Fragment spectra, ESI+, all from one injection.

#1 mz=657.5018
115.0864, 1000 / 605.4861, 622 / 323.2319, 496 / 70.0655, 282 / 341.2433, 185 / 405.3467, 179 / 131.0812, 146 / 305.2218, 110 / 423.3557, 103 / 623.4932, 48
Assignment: Ion formula probably C36H69N2O8+. Likely class: Carboxylic acids and derivatives. Confidence 0.78. Eluted at 25.0 min.
Peak formulas, by exact mass: 70.0655 C4H8N+; 115.0864 C5H11N2O+; 131.0812 C5H11N2O2+; 305.2218 C18H29N2O2+; 323.2319 C18H31N2O3+; 341.2433 C18H33N2O4+; 405.3467 C25H45N2O2+

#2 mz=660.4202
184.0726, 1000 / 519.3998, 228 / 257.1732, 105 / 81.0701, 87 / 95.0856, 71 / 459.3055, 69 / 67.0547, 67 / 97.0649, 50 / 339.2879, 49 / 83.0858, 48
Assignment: Small ions: 97.0649 C6H9O+, 95.0856 C7H11+, 81.0701 C6H9+, 67.0547 C5H7+. No formula scored well. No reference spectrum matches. Eluted at 23.3 min.

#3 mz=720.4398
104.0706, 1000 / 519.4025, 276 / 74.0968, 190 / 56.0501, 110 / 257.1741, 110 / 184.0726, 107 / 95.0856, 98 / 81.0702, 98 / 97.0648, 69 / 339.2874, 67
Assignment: A weak lead: PS 30:2;O, C36H66NO11P, [M+H]+. Confidence 0.51. Eluted at 24.0 min.
Peak formulas, by exact mass: 56.0501 C3H6N+; 74.0968 C4H12N+; 81.0702 C6H9+; 95.0856 C7H11+; 97.0648 C6H9O+; 104.0706 C4H10NO2+; 184.0726 C5H15NO4P+; 257.1741 C14H25O4+; 519.4025 C32H55O5+

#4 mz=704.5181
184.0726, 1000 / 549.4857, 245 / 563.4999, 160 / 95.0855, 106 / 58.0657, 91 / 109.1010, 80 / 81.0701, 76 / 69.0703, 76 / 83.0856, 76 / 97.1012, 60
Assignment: Composition C38H75NO8P+; not identified further. Likely class: Glycerophospholipids. A better scan would help confirm this. Confidence 0.90. Eluted at 24.8 min.
Peak formulas, by exact mass: 58.0657 C3H8N+; 69.0703 C5H9+; 81.0701 C6H9+; 83.0856 C6H11+; 95.0855 C7H11+; 97.1012 C7H13+; 109.1010 C8H13+; 184.0726 C5H15NO4P+; 549.4857 C35H65O4+

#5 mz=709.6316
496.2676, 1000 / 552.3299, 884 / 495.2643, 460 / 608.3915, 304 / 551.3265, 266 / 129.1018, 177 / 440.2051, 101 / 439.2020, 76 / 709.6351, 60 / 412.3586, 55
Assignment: Ion formula probably C43H83N2O5+. The selected precursor is its M+2 isotope peak. Eluted at 24.0 min.

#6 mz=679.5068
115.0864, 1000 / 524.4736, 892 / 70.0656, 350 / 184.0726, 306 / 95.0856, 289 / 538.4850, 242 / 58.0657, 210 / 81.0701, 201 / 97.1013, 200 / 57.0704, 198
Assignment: Ion formula probably C36H73NO8P+. The selected precursor is its M+1 isotope peak. Confidence 0.64. Eluted at 23.9 min.

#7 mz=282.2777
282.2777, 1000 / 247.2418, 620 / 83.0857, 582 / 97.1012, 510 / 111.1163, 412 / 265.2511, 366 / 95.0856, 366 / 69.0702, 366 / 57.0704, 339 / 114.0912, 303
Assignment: A weak lead: FA 18:1 amide, C18H35NO, [M+H]+. Confidence 0.61. Eluted at 25.4 min.
Peak formulas, by exact mass: 57.0704 C4H9+; 69.0702 C5H9+; 83.0857 C6H11+; 95.0856 C7H11+; 97.1012 C7H13+; 111.1163 C8H15+; 114.0912 C6H12NO+; 247.2418 C18H31+ loss of H2O + NH3; 282.2777 precursor

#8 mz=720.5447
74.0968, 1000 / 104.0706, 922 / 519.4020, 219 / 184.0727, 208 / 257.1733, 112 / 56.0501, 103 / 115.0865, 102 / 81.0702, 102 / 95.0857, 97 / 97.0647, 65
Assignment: Ion formula probably C39H75N3NaO7+. This ion alone may not settle the call. Confidence 0.83. Eluted at 25.3 min.
Peak formulas, by exact mass: 56.0501 C3H6N+; 74.0968 C4H12N+; 81.0702 C6H9+; 95.0857 C7H11+; 97.0647 C6H9O+; 104.0706 C4H10NO2+; 115.0865 C5H11N2O+

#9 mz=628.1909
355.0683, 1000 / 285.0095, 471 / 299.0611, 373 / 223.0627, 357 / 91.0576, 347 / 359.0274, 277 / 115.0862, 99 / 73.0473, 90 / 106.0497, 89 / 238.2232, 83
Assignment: Reads as siloxane background ion. Confidence 0.95. Eluted at 22.8 min.

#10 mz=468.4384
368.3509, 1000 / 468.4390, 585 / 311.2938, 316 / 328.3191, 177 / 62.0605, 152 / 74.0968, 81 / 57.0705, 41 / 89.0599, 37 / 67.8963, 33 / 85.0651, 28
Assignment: Tentatively CCCCCCCCCCCCCCCCCC(=O)OCCN1C(C)(C)CC(O)CC1(C)C or a related isomer (C29H57NO3, [M+H]+). Likely class: Fatty Acyls. Confidence 0.70. Eluted at 23.2 min.
Chance of each structure for C29H57NO3 [M+H]+: CCCCCCCCCCCCCCCCCC(=O)OCCN1C(C)(C)CC(O)CC1(C)C 70%; other 30%
Peak formulas, by exact mass: 57.0705 C4H9+; 62.0605 C2H8NO+; 74.0968 C4H12N+; 311.2938 C20H39O2+; 368.3509 C23H46NO2+; 468.4390 precursor

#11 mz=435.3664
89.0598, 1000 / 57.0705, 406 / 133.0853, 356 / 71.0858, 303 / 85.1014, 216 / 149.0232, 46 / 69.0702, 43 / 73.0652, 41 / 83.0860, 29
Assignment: Tentatively CCCCCCCCCCCCCCOCCOCCOCCOCCOCCO or a related isomer (C24H50O6, [M+H]+). Likely class: Organooxygen compounds. Confidence 0.53. Eluted at 25.8 min.
Chance of each structure for C24H50O6 [M+H]+: CCCCCCCCCCCCCCOCCOCCOCCOCCOCCO 53%; other 47%
Peak formulas, by exact mass: 57.0705 C4H9+; 69.0702 C5H9+; 71.0858 C5H11+; 73.0652 C4H9O+; 85.1014 C6H13+

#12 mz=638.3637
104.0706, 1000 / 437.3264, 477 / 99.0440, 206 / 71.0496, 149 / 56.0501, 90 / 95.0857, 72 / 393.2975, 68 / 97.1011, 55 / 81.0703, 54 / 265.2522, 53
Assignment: Ion formula probably C30H57NO11P+. Confidence 0.51. Eluted at 23.7 min.
Peak formulas, by exact mass: 56.0501 C3H6N+; 71.0496 C4H7O+; 81.0703 C6H9+; 95.0857 C7H11+; 97.1011 C7H13+; 99.0440 C5H7O2+; 104.0706 C4H10NO2+; 265.2522 C18H33O+; 437.3264 C26H45O5+

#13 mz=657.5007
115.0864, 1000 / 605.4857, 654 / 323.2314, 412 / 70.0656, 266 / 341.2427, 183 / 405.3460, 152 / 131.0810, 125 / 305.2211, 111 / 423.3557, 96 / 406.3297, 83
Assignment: Ion formula probably C36H69N2O8+. Likely class: Carboxylic acids and derivatives. Confidence 0.78. Eluted at 25.9 min.
Peak formulas, by exact mass: 70.0656 C4H8N+; 115.0864 C5H11N2O+; 131.0810 C5H11N2O2+; 305.2211 C18H29N2O2+; 323.2314 C18H31N2O3+; 341.2427 C18H33N2O4+; 405.3460 C25H45N2O2+; 406.3297 C25H44NO3+

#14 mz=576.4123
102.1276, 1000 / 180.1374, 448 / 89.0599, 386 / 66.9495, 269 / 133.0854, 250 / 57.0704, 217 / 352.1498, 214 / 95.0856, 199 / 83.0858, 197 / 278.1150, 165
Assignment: Small ions: 102.1276 C6H16N+, 95.0856 C7H11+, 89.0599 C4H9O2+, 83.0858 C6H11+, 57.0704 C4H9+. No formula scored well. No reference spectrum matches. Eluted at 22.7 min.

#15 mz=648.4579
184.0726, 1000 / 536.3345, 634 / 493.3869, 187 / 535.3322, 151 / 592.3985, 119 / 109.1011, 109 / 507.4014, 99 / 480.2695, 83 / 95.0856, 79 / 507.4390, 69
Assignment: Ion formula probably C34H67NO8P+. A better scan would help confirm this. Confidence 0.71. Eluted at 24.0 min.
Peak formulas, by exact mass: 95.0856 C7H11+; 109.1011 C8H13+; 184.0726 C5H15NO4P+; 493.3869 C30H53O5+; 507.4390 C32H59O4+; 536.3345 C26H51NO8P+; 592.3985 C30H59NO8P+ loss of C4H8

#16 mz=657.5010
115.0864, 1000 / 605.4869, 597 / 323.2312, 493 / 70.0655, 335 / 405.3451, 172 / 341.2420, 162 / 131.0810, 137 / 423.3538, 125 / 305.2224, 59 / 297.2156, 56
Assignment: Ion formula probably C36H69N2O8+. Likely class: Carboxylic acids and derivatives. Confidence 0.78. Eluted at 24.4 min.
Peak formulas, by exact mass: 70.0655 C4H8N+; 115.0864 C5H11N2O+; 131.0810 C5H11N2O2+; 305.2224 C18H29N2O2+; 341.2420 C18H33N2O4+

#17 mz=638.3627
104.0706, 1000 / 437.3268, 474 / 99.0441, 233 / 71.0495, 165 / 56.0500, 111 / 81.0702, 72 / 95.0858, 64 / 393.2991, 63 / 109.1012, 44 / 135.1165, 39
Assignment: Ion formula probably C30H57NO11P+. Confidence 0.51. Eluted at 24.1 min.
Peak formulas, by exact mass: 56.0500 C3H6N+; 71.0495 C4H7O+; 81.0702 C6H9+; 95.0858 C7H11+; 99.0441 C5H7O2+; 104.0706 C4H10NO2+; 109.1012 C8H13+; 393.2991 C24H41O4+; 437.3268 C26H45O5+

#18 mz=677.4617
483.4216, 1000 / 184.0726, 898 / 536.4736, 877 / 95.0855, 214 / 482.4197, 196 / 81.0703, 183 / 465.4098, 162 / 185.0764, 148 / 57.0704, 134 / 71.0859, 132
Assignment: Small ions: 95.0855 C7H11+, 81.0703 C6H9+, 71.0859 C5H11+, 57.0704 C4H9+. Ranked ion formulas (unconfirmed): C38H66N2O6P+ (score 0.16, explains 96%). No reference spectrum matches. Eluted at 25.8 min.

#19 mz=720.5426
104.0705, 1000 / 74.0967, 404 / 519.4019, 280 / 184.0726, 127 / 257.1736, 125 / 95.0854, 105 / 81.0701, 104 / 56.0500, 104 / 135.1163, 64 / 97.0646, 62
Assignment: Small ions: 135.1163 C10H15+, 104.0705 C4H10NO2+, 97.0646 C6H9O+, 95.0854 C7H11+, 81.0701 C6H9+, 74.0967 C4H12N+, 56.0500 C3H6N+. No formula scored well. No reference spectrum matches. Eluted at 24.6 min.

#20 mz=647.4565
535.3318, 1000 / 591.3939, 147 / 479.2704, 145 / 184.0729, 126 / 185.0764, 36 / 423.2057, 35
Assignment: [M+H]+ of C42H63O3P, probably Irgafos 168, CC(C)(C)c1ccc(OP(Oc2ccc(C(C)(C)C)cc2C(C)(C)C)Oc2ccc(C(C)(C)C)cc2C(C)(C)C)c(C(C)(C)C)c1. Likely class: Benzene and substituted derivatives. Confidence 0.82. Eluted at 23.8 min.
Chance of each structure for C42H63O3P [M+H]+: Irgafos 168, CC(C)(C)c1ccc(OP(Oc2ccc(C(C)(C)C)cc2C(C)(C)C)Oc2ccc(C(C)(C)C)cc2C(C)(C)C)c(C(C)(C)C)c1 82%; other 18%
Peak formulas, by exact mass: 479.2704 C30H40O3P+; 535.3318 C34H48O3P+; 591.3939 C38H56O3P+ loss of C4H8

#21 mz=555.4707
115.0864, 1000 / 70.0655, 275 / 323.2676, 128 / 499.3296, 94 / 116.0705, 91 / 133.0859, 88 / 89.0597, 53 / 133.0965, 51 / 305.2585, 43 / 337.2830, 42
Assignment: C32H63N2O5+; most likely C32H62N2O5 as [M+H]+. No structure assigned. Likely class: Carboxylic acids and derivatives. Confidence 0.97. Eluted at 25.1 min.
Chance of each structure for C32H62N2O5 [M+H]+: CCCCCCCCCCCCC(=O)OC(CCCCCC)CCCCCCC(=O)NC(CCCN)C(=O)O 11%; 5-amino-2-(8-dodecanoyloxypentadecanoylamino)pentanoic acid, CCCCCCCCCCCC(=O)OC(CCCCCCC)CCCCCCC(=O)NC(CCCN)C(=O)O 8%; other 81%
Peak formulas, by exact mass: 70.0655 C4H8N+; 115.0864 C5H11N2O+; 116.0705 C5H10NO2+; 133.0965 C5H13N2O2+; 305.2585 C19H33N2O+; 323.2676 C19H35N2O2+

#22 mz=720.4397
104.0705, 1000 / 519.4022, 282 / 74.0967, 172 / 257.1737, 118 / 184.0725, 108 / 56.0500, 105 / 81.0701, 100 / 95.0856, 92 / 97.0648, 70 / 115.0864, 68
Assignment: A weak lead: PS 30:2;O, C36H66NO11P, [M+H]+. Confidence 0.51. Eluted at 23.3 min.
Peak formulas, by exact mass: 56.0500 C3H6N+; 74.0967 C4H12N+; 81.0701 C6H9+; 95.0856 C7H11+; 97.0648 C6H9O+; 104.0705 C4H10NO2+; 184.0725 C5H15NO4P+; 257.1737 C14H25O4+; 519.4022 C32H55O5+

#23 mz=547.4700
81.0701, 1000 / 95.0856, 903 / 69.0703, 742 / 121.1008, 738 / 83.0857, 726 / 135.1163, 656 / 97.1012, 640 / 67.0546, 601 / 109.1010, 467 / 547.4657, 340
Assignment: Ion formula probably C35H63O4+. Eluted at 23.9 min.
Peak formulas, by exact mass: 67.0546 C5H7+; 69.0703 C5H9+; 81.0701 C6H9+; 83.0857 C6H11+; 95.0856 C7H11+; 97.1012 C7H13+; 109.1010 C8H13+; 121.1008 C9H13+; 135.1163 C10H15+; 547.4657 precursor

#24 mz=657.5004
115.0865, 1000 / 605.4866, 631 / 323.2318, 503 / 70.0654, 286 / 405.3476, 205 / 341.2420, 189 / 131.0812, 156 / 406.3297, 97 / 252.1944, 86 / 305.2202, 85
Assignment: Ion formula probably C36H69N2O8+. Likely class: Carboxylic acids and derivatives. Confidence 0.78. Eluted at 23.2 min.
Peak formulas, by exact mass: 70.0654 C4H8N+; 115.0865 C5H11N2O+; 131.0812 C5H11N2O2+; 323.2318 C18H31N2O3+; 341.2420 C18H33N2O4+; 405.3476 C25H45N2O2+; 406.3297 C25H44NO3+

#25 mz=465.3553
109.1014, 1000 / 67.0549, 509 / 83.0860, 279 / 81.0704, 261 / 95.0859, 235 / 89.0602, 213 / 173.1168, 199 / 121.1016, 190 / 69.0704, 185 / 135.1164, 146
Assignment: Ion formula probably C28H49O5+. Possibly formed in the source. Confidence 0.76. Eluted at 23.4 min.
Peak formulas, by exact mass: 67.0549 C5H7+; 69.0704 C5H9+; 81.0704 C6H9+; 83.0860 C6H11+; 95.0859 C7H11+; 109.1014 C8H13+; 121.1016 C9H13+; 135.1164 C10H15+; 173.1168 C9H17O3+

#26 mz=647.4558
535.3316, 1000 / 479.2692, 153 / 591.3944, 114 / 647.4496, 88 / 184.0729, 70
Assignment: [M+H]+ of C42H63O3P, probably Irgafos 168, CC(C)(C)c1ccc(OP(Oc2ccc(C(C)(C)C)cc2C(C)(C)C)Oc2ccc(C(C)(C)C)cc2C(C)(C)C)c(C(C)(C)C)c1. Likely class: Benzene and substituted derivatives. Confidence 0.83. Eluted at 24.8 min.
Chance of each structure for C42H63O3P [M+H]+: Irgafos 168, CC(C)(C)c1ccc(OP(Oc2ccc(C(C)(C)C)cc2C(C)(C)C)Oc2ccc(C(C)(C)C)cc2C(C)(C)C)c(C(C)(C)C)c1 83%; other 17%
Peak formulas, by exact mass: 479.2692 C30H40O3P+; 535.3316 C34H48O3P+; 591.3944 C38H56O3P+ loss of C4H8

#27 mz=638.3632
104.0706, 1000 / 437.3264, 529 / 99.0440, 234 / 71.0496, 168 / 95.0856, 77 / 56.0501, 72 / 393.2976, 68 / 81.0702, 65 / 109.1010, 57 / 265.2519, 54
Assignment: Ion formula probably C30H57NO11P+. Confidence 0.51. Eluted at 23.2 min.
Peak formulas, by exact mass: 56.0501 C3H6N+; 71.0496 C4H7O+; 81.0702 C6H9+; 95.0856 C7H11+; 99.0440 C5H7O2+; 104.0706 C4H10NO2+; 109.1010 C8H13+; 265.2519 C18H33O+; 437.3264 C26H45O5+

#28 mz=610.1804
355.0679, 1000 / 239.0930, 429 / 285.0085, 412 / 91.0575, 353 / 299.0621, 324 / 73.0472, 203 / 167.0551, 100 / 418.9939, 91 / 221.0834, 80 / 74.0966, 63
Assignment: Reads as siloxane background ion. Confidence 0.95. Eluted at 22.6 min.

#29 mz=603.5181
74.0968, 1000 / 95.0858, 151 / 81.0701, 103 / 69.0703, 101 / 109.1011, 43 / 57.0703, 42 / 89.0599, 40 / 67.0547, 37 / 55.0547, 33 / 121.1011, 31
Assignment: Small ions: 95.0858 C7H11+, 81.0701 C6H9+, 74.0968 C4H12N+, 69.0703 C5H9+. Ranked ion formulas (unconfirmed): C36H67N4O3+ (score 0.12, explains 87%). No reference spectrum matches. Eluted at 25.6 min.

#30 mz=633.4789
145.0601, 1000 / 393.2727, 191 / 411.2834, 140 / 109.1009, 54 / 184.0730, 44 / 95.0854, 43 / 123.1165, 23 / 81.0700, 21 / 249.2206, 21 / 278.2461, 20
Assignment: Ion formula probably C35H66N2NaO6+. This ion alone may not settle the call. Confidence 0.60. Eluted at 22.8 min.
Peak formulas, by exact mass: 95.0854 C7H11+; 109.1009 C8H13+; 145.0601 C5H9N2O3+

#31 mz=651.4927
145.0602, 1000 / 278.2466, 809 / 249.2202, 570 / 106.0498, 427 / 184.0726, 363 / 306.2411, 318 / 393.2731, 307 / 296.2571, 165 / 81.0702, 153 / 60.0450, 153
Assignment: Small ions: 145.0602 C5H9N2O3+, 106.0498 C3H8NO3+, 81.0702 C6H9+, 60.0450 C2H6NO+. Ranked ion formulas (unconfirmed): C37H67N2O7+ (score 0.12, explains 93%). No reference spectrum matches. Eluted at 24.1 min.

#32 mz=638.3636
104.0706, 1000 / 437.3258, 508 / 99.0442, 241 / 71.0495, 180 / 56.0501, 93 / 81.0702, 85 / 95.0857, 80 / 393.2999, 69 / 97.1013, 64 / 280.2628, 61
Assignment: Ion formula probably C30H57NO11P+. Confidence 0.51. Eluted at 25.1 min.
Peak formulas, by exact mass: 56.0501 C3H6N+; 71.0495 C4H7O+; 81.0702 C6H9+; 95.0857 C7H11+; 97.1013 C7H13+; 99.0442 C5H7O2+; 104.0706 C4H10NO2+; 280.2628 C18H34NO+; 393.2999 C24H41O4+; 437.3258 C26H45O5+

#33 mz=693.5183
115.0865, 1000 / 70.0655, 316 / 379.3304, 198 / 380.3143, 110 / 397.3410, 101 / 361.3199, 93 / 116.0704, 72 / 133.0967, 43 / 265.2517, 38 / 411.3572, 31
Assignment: Small ions: 116.0704 C5H10NO2+, 115.0865 C5H11N2O+, 70.0655 C4H8N+. No formula scored well. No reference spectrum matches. Eluted at 25.6 min.

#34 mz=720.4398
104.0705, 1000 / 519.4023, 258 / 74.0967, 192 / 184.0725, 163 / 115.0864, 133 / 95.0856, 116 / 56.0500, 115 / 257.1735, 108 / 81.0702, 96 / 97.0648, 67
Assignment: A weak lead: PS 30:2;O, C36H66NO11P, [M+H]+. Confidence 0.51. Eluted at 23.0 min.
Peak formulas, by exact mass: 56.0500 C3H6N+; 74.0967 C4H12N+; 81.0702 C6H9+; 95.0856 C7H11+; 97.0648 C6H9O+; 104.0705 C4H10NO2+; 184.0725 C5H15NO4P+; 257.1735 C14H25O4+; 519.4023 C32H55O5+

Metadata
Source: Polaribacter dokdonensis
Instrument: Q Exactive Plus
Preparation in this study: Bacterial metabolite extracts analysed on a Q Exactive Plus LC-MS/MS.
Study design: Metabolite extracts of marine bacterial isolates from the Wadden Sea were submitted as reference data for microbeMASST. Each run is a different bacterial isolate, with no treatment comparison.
Material: bacterial metabolite extract
Setting: Wadden Sea isolate
Dataset: microbeMASST submission MPI Bremen
